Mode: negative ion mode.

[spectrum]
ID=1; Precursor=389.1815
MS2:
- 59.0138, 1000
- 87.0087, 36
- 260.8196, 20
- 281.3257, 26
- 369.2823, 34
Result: Tentative composition C18H29O9-. Confidence 0.67. The spectrum may be mixed. Elutes at 18.4 min. Energy setting: 30.
Peak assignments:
  59.0138 C2H3O2-

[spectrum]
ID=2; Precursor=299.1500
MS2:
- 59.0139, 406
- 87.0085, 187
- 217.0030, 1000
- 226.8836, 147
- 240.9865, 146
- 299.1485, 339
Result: Composition C15H23O6-; not identified further. This ion alone may not settle the call. The spectrum may be mixed. Elutes at 18.4 min. Energy setting: 30.

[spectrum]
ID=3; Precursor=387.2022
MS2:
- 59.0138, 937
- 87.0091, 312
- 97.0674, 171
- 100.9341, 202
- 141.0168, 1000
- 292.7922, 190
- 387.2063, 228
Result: Tentative composition C19H31O8-. This scan alone may not settle the call. Some main peaks are unassigned, so the spectrum may be mixed. The spectrum may be mixed. Elutes at 18.4 min. Energy setting: 30.

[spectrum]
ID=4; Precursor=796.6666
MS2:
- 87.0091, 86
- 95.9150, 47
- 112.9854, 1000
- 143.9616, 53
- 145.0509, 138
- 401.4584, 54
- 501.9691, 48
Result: No annotation. The spectrum may be mixed. Elutes at 18.4 min. Energy setting: 30.

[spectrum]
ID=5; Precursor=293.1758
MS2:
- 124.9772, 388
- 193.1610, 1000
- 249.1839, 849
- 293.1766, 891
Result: C17H25O4-; most likely C17H26O4 as [M-H]-. No structure assigned. Elutes at 18.4 min. Energy setting: 30.

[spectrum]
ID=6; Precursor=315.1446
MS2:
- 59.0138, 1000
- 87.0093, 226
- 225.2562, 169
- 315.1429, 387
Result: Tentative composition C15H23O7-. Confidence 0.85. The spectrum may be mixed. Elutes at 18.4 min. Energy setting: 30.
Peak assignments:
  59.0138 C2H3O2-
  87.0093 C3H3O3-
  315.1429 precursor

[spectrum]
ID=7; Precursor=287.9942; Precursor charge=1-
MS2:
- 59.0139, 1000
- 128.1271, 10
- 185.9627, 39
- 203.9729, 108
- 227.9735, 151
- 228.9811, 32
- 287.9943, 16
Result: Neutral losses: C2H4O2 to 227.9735. Formula candidates: C8H8N3O5P2- (95% of fragment height); C6H11NO8PS- (95% of fragment height). The first would be C8H9N3O5P2 as [M-H]-. Under C8H8N3O5P2-: assigned ions: 227.9735 C6H4N3O3P2-, 203.9729 C4H4N3O3P2-, 59.0139 C2H3O2-. Elutes at 18.4 min. Energy setting: 30.

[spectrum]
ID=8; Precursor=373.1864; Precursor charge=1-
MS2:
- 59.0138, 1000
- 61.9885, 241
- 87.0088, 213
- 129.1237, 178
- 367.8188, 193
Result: Tentative composition C18H29O8-. Confidence 0.88. Elutes at 18.4 min. Energy setting: 30.
Peak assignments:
  59.0138 C2H3O2-
  87.0088 C3H3O3-

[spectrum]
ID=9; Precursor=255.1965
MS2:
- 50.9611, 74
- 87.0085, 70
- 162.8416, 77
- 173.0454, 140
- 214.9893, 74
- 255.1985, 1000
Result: Tentative composition C15H27O3-. This scan alone may not settle the call. The spectrum may be mixed. Elutes at 18.4 min. Energy setting: 30.

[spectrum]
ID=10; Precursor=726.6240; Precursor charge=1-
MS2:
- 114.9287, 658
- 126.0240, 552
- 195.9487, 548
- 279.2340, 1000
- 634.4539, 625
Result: Tentative composition C43H84NO7-. This scan alone may not settle the call. Some main peaks are unassigned, so the spectrum may be mixed. Elutes at 18.4 min. Energy setting: 30.

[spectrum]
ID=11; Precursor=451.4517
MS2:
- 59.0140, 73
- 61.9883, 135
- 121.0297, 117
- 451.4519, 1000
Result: Composition C30H59O2-; not identified further. Elutes at 18.4 min. Energy setting: 30.

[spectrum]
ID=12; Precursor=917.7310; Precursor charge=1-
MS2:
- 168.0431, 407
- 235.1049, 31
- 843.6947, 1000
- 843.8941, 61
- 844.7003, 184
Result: Tentatively the lipid SM 44:1;O3 (C49H99N2O7P, [M+CH3COO]-). Confidence 0.65. Elutes at 18.4 min. Energy setting: 30.
Peak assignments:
  168.0431 C4H11NO4P-
  843.6947 C48H96N2O7P- loss of C3H6O2

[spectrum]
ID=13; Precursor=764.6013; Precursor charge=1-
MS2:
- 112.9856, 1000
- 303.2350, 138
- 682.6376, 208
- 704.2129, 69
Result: Likely the lipid Cer 41:1;O3 (C41H81NO4, [M+CF3COO]-). This ion alone may not settle the call. Confidence 0.89. Elutes at 18.4 min. Energy setting: 30.
Peak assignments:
  112.9856 C2F3O2-
  303.2350 C17H32FO3-

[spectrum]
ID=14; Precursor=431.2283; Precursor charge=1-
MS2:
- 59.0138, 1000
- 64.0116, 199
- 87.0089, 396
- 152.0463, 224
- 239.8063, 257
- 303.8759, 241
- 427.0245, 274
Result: Composition C21H35O9-; not identified further. This scan alone may not settle the call. Confidence 0.95. Elutes at 18.4 min. Energy setting: 30.
Peak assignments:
  59.0138 C2H3O2-
  87.0089 C3H3O3-

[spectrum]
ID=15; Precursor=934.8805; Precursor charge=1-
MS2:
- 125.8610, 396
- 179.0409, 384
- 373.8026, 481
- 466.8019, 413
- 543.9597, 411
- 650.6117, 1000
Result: Tentative composition C59H116NO6-. Some main peaks are unassigned, so the spectrum may be mixed. Elutes at 18.4 min. Energy setting: 30.

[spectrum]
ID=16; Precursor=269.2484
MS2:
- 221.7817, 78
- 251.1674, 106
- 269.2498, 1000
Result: Composition C17H33O2-; not identified further. This scan alone may not settle the call. The spectrum may be mixed. Elutes at 18.4 min. Energy setting: 30.

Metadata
Mass spectrometer: Thermo Orbitrap ID-X Tribrid
Sample: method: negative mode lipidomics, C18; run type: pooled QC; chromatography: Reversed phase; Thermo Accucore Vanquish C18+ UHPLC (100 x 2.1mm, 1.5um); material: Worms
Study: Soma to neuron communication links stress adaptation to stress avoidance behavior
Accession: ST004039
